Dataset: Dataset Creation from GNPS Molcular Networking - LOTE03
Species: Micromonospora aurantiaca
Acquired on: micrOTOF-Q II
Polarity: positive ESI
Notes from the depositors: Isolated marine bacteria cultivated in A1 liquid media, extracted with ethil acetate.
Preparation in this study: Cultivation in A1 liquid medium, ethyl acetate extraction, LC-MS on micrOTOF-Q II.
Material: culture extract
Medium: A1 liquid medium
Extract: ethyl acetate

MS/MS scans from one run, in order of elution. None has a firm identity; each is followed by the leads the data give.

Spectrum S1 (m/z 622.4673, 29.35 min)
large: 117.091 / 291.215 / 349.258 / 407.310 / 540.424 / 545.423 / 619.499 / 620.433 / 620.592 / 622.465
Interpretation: Not annotated.

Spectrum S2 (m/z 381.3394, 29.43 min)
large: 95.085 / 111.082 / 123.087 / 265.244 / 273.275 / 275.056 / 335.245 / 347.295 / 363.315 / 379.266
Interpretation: By mass alone: 111.082 C7H11O+.

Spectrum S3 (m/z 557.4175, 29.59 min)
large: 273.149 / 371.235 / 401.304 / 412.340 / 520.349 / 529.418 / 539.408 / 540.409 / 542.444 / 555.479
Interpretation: Mass differences fit H2O to 539.408, CO to 529.418.
